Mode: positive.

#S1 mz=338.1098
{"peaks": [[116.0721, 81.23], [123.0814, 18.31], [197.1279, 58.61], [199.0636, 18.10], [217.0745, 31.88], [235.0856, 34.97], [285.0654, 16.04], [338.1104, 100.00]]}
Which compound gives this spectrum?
Low-mass fragments fit 116.0721 C5H10NO2+. No confident formula. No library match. Observed at 3.1 min.

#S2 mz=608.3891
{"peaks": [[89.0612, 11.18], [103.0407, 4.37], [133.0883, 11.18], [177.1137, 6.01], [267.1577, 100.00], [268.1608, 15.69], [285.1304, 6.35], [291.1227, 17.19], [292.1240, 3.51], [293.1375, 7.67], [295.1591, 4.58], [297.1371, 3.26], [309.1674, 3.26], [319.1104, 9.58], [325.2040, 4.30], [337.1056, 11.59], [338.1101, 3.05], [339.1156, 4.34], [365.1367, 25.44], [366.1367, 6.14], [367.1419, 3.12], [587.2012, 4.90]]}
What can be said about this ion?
Tentatively HO-PEG13-OH, OCCOCCOCCOCCOCCOCCOCCOCCOCCOCCOCCOCCOCCO (C26H54O14, [M+NH4]+). Observed at 3.4 min.
Annotated peaks: 89.0612 C4H9O2+ | 103.0407 C4H7O3+ | 177.1137 C8H17O4+ | 267.1577 C15H23O4+ | 285.1304 C21H17O+ | 291.1227 C16H19O5+ | 293.1375 C16H21O5+ | 325.2040 C18H29O5+
Structure candidates for C26H54O14 [M+NH4]+, most likely first: HO-PEG13-OH, OCCOCCOCCOCCOCCOCCOCCOCCOCCOCCOCCOCCOCCO (0.68) | none of these (0.32)

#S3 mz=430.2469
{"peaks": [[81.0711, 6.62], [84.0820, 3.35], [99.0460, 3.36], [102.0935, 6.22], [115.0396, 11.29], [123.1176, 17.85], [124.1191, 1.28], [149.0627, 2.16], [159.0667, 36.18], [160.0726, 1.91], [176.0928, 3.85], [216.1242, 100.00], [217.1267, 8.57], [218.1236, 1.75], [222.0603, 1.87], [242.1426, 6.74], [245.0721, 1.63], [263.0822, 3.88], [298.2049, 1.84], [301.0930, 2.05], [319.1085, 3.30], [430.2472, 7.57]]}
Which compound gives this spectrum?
Likely COC(=O)CCC(=O)OCCN1C(C)(C)CC(OC(=O)CCC(=O)OC)CC1(C)C (C21H35NO8, [M+H]+). Class: Carboxylic acids and derivatives. Observed at 3.4 min.
Annotated peaks: 81.0711 C6H9+ | 102.0935 C5H12NO+ | 115.0396 C5H7O3+ from *C(=O)CCC(=O)OC | 123.1176 C9H15+ | 159.0667 C7H11O4+ from *CCOC(=O)CCC(=O)OC | 216.1242 C10H18NO4+ | 430.2472 C21H36NO8+ precursor
Structure candidates for C21H35NO8 [M+H]+, most likely first: COC(=O)CCC(=O)OCCN1C(C)(C)CC(OC(=O)CCC(=O)OC)CC1(C)C (0.78) | none of these (0.22)

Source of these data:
Source: Homo sapiens
MS platform: maXis
Preparation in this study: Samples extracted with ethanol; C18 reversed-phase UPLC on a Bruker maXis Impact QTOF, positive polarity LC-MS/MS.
Material: feces
Clinical group: healthy late preterm infant
Method: C18 RP-UPLC maXis Impact positive mode
MassIVE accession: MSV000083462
